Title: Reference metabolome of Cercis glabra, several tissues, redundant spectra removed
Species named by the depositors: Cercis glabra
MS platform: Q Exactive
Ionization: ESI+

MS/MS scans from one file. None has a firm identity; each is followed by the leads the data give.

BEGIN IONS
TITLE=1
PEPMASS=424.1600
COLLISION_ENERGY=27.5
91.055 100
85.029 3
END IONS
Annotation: Likely trichocarpin, O=C(OCc1ccccc1)c1cc(O)ccc1OC1OC(CO)C(O)C(O)C1O or a close isomer (C20H22O9, [M+NH4]+).
Peaks: 91.055 C7H7+
Structure candidates for C20H22O9 [M+NH4]+, most likely first: trichocarpin, O=C(OCc1ccccc1)c1cc(O)ccc1OC1OC(CO)C(O)C(O)C1O 0.19 | O=C(OCc1ccccc1)c1c(O)cccc1OC1OC(CO)C(O)C(O)C1O 0.05 | O=C(OCc1ccccc1)c1ccc(O)c(OC2OC(CO)C(O)C(O)C2O)c1 0.03 | something else 0.73

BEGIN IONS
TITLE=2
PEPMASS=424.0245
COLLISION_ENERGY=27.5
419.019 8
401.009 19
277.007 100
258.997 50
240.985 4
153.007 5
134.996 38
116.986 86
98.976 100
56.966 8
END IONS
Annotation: Probably not a sample metabolite as such: calcium adduct ion, CaC15H16N2O8S+.

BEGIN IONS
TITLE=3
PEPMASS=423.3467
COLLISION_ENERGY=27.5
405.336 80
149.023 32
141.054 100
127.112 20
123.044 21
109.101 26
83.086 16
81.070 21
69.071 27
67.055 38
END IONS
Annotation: C26H47O4+; most likely C26H46O4 as [M+H]+. No structure assigned.
Peaks: 67.055 C5H7+ | 69.071 C5H9+ | 81.070 C6H9+ | 83.086 C6H11+ | 109.101 C8H13+ | 123.044 C7H7O2+ | 127.112 C8H15O+ | 141.054 C7H9O3+ | 405.336 C26H45O3+ (loss of H2O)

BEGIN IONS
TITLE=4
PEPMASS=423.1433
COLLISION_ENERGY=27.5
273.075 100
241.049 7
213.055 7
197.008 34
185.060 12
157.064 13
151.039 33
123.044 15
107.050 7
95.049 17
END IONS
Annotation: Candidate ion formulas, none certain: C24H23O7+ (score 0.86, explains 100%); C16H27N2O9S+ (score 0.11, explains 96%). If C24H23O7+: peaks explained: 273.075 C15H13O5+, 241.049 C14H9O4+, 213.055 C13H9O3+, 197.008 C8H5O6+, 185.060 C12H9O2+, 157.064 C11H9O+, 151.039 C8H7O3+, 123.044 C7H7O2+, 107.050 C7H7O+, 95.049 C6H7O+.

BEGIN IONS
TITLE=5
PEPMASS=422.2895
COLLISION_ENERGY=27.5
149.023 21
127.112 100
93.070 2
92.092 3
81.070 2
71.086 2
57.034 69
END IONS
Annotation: Best ion formula, uncertain: C24H40NO5+.
Peaks: 57.034 C3H5O+ | 127.112 C8H15O+ | 149.023 C8H5O3+

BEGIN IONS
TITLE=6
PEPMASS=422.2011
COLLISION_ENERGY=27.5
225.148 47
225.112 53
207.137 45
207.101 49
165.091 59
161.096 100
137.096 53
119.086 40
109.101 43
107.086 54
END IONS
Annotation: C18H32NO10+; most likely C18H28O10 as [M+NH4]+. No structure assigned.
Peaks: 107.086 C8H11+ | 109.101 C8H13+ | 119.086 C9H11+ | 137.096 C9H13O+ | 161.096 C11H13O+ | 165.091 C10H13O2+ | 207.101 C12H15O3+ | 207.137 C13H19O2+ | 225.112 C12H17O4+ | 225.148 C13H21O3+
Structure candidates for C18H28O10 [M+NH4]+, most likely first: CC(=CC=CCC(C)C(CC(=O)O)OC1OC(CO)C(O)C(O)C1O)C(=O)O 0.15 | CC(=CC=CCC(C)C(O)CC(=O)O)C(=O)OC1OC(CO)C(O)C(O)C1O 0.12 | something else 0.73

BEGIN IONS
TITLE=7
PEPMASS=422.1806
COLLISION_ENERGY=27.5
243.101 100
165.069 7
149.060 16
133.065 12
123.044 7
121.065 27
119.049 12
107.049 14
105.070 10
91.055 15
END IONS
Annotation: Likely Pinostilbenoside, COc1cc(O)cc(C=Cc2ccc(OC3OC(CO)C(O)C(O)C3O)cc2)c1 or a close isomer (C21H24O8, [M+NH4]+).
Peaks: 91.055 C7H7+ | 105.070 C8H9+ | 107.049 C7H7O+ | 119.049 C8H7O+ | 121.065 C8H9O+ | 123.044 C7H7O2+ | 133.065 C9H9O+ | 149.060 C9H9O2+ | 165.069 C13H9+ | 243.101 C15H15O3+
Structure candidates for C21H24O8 [M+NH4]+, most likely first: 5-O-methyl-(E)-resveratrol 3-O-glucopyranoside, COc1cc(C=Cc2ccc(O)cc2)cc(OC2OC(CO)C(O)C(O)C2O)c1 0.28 | Desoxyrhaponticin, COc1ccc(C=Cc2cc(O)cc(OC3OC(CO)C(O)C(O)C3O)c2)cc1 0.19 | Pinostilbenoside, COc1cc(O)cc(C=Cc2ccc(OC3OC(CO)C(O)C(O)C3O)cc2)c1 0.13 | COc1cccc(C=Cc2cc(O)cc(OC3OC(CO)C(O)C(O)C3O)c2)c1 0.04 | something else 0.36

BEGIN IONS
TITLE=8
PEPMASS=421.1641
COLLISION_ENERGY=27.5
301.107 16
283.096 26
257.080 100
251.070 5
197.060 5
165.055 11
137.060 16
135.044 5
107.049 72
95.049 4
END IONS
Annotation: Best ion formula, uncertain: C25H25O6+.
Peaks: 95.049 C6H7O+ | 107.049 C7H7O+ | 135.044 C8H7O2+ | 137.060 C8H9O2+ | 165.055 C9H9O3+ | 197.060 C13H9O2+ | 251.070 C16H11O3+ | 257.080 C15H13O4+ | 283.096 C17H15O4+ | 301.107 C17H17O5+
Structure candidates for C25H24O6 [M+H]+, most likely first: COc1ccc(OC)c(C2CC(=O)c3c(C)cc4oc(=O)c5c(c4c3O2)CCCC5)c1 0.20 | COc1ccc(C2CC(=O)c3c(C)cc4oc(=O)c5c(c4c3O2)CCCC5)cc1OC 0.05 | COc1cc(OC)cc(C2CC(=O)c3c(C)cc4oc(=O)c5c(c4c3O2)CCCC5)c1 0.04 | something else 0.71
